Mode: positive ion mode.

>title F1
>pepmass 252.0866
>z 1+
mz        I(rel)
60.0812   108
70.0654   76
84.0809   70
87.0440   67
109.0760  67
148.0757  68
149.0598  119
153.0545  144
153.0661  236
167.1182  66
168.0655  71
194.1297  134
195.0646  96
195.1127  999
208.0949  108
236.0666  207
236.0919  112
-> Best ion formula, uncertain: C12H14NO5+. Another ion of the same compound would help confirm this. Some main peaks are unassigned, so the spectrum may be mixed. Elutes at 0.5 min.

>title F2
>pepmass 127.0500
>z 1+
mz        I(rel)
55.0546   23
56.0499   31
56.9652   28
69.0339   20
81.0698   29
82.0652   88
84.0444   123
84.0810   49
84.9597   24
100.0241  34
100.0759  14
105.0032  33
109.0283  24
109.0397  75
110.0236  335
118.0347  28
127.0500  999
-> Losses from the precursor: NH3 to 110.0236, H2O to 109.0397, HNCO to 84.0444. [M+H]+ of C5H6N2O2, probably Thymine, Cc1cnc(O)nc1O. Likely class: Diazines. Elutes at 0.5 min.
Ranked candidates for C5H6N2O2 [M+H]+: Thymine, Cc1cnc(O)nc1O, p=87%; other, p=13%

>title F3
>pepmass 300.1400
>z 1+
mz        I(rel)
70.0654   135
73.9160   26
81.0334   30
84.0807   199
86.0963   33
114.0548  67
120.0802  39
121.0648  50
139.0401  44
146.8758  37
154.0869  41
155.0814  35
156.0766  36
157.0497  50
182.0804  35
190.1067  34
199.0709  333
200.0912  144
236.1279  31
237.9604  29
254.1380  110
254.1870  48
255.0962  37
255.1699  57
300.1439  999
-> Small ions: 114.0548 C5H8NO2+, 84.0807 C5H10N+, 70.0654 C4H8N+. Commonly read as 84.0807 (lysine or pipecolate immonium), 70.0654 (proline immonium), though other structures fit. Elutes at 0.5 min.

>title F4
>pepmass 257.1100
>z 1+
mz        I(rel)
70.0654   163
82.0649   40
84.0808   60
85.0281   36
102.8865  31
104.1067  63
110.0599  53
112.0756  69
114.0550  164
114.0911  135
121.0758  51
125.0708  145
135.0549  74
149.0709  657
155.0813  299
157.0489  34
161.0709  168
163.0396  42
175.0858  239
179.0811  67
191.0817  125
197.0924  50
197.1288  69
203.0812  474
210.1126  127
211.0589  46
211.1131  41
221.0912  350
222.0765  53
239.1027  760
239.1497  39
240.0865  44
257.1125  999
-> C11H17N2O5+; most likely C11H16N2O5 as [M+H]+. No structure assigned. Elutes at 0.5 min.

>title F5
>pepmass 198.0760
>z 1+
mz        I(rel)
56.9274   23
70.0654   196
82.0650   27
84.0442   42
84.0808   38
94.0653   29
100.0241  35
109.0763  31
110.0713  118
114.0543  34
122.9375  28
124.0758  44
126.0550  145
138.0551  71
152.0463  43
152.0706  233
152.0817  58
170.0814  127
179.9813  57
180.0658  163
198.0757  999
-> Losses from the precursor: H2O to 180.0658, CO to 170.0814, CH2O2 to 152.0706, C2H4O2 to 138.0551. [M+H-H2O]+ of C9H13NO5; a weak lead is Succinyl-L-proline, O=C(O)CCC(=O)N1CCCC1C(=O)O or something close to it. Elutes at 0.5 min.
Ranked candidates for C9H13NO5 [M+H-H2O]+: Succinyl-L-proline, O=C(O)CCC(=O)N1CCCC1C(=O)O, p=42%; other, p=58%

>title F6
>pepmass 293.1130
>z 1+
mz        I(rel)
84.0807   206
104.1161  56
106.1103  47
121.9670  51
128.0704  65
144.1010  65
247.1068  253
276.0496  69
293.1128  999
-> Losses from the precursor: CH2O2 to 247.1068. C14H17N2O5+; most likely C14H16N2O5 as [M+H]+. No structure assigned. Likely class: Carboxylic acids and derivatives. Elutes at 0.5 min.
Ranked candidates for C14H16N2O5 [M+H]+: 1-[2-(4-nitrophenyl)acetyl]piperidine-2-carboxylic acid, O=C(O)C1CCCCN1C(=O)Cc1ccc([N+](=O)[O-])cc1, p=7%; O=C(O)C1CCCCN1C(=O)Nc1ccc2c(c1)OCO2, p=3%; other, p=90%

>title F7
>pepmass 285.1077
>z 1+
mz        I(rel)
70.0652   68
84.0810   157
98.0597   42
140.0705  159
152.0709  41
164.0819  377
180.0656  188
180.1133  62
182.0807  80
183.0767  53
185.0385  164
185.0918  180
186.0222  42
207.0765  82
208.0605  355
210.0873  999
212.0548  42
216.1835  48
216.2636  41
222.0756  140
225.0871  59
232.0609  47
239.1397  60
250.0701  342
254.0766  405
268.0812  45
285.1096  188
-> Losses from the precursor: H2O + NH3 to 250.0701. Best ion formula, uncertain: C12H17N2O6+. This scan alone may not settle the call. Elutes at 0.5 min.

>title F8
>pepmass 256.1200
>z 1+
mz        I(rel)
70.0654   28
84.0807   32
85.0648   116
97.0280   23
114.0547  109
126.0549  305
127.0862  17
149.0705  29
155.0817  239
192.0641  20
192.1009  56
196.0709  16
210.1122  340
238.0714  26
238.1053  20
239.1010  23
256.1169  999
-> Small ions: 85.0648 C5H9O+, 84.0807 C5H10N+, 70.0654 C4H8N+. Elutes at 0.5 min.

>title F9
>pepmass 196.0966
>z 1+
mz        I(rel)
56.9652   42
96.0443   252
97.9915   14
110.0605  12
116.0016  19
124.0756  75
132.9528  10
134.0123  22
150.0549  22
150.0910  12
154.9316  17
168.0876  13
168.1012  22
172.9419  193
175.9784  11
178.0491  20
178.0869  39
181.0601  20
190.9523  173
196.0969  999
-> Losses from the precursor: H2O to 178.0869. C10H14NO3+; most likely C10H13NO3 as [M+H]+. No structure assigned. Elutes at 0.5 min.

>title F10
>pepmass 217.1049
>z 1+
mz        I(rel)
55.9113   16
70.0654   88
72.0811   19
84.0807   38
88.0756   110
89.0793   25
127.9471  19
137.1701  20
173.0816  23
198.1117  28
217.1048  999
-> Small ions: 88.0756 C4H10NO+, 84.0807 C5H10N+, 70.0654 C4H8N+. Commonly read as 84.0807 (lysine or pipecolate immonium), 70.0654 (proline immonium), though other structures fit. Elutes at 0.5 min.

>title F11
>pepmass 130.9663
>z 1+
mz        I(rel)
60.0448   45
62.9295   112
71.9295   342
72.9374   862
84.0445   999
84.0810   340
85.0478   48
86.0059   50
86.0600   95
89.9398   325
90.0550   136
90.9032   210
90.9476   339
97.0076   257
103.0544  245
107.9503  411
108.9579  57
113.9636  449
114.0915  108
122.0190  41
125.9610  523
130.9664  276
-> Reads as iron adduct ion (FeC2H5NO2+). Elutes at 0.6 min.

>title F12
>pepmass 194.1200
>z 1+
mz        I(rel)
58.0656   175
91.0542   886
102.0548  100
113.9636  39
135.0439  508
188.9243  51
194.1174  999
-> C11H16NO2+; most likely C11H15NO2 as [M+H]+. No structure assigned. Elutes at 0.6 min.

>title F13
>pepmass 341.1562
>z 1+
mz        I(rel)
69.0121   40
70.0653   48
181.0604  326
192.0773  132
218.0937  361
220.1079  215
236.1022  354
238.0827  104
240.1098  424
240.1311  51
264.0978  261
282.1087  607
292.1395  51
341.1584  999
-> Small ions: 70.0653 C4H8N+. Elutes at 0.6 min.

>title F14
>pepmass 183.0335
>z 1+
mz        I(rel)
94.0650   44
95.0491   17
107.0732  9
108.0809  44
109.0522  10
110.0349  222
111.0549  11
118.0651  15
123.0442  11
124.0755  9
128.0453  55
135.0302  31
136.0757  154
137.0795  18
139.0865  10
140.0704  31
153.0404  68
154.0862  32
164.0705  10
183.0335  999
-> Losses from the precursor: CH4S to 135.0302. Small ions: 135.0302 C5H3N4O+, 110.0349 C4H4N3O+, 94.0650 C6H8N+. Elutes at 0.6 min.

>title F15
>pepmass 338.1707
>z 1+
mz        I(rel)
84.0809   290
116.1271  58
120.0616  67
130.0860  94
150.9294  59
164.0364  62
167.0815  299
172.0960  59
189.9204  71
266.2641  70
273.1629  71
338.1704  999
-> Best ion formula, uncertain: C16H24N3O5+. This scan alone may not settle the call. Elutes at 0.7 min.

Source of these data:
Species: Mus musculus
Mass spectrometer: Q Exactive
Social defeat: SD
Time: day -1
Strain: C57BL/6N
Latitude and longitude as deposited: 40.10 N, 107.25 W
Method: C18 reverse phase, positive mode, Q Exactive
Setting: normal light:dark cycle
Treatment: vehicle (borate-buffered saline)
Material: feces
Study: ONR Primary - Stool
Accession: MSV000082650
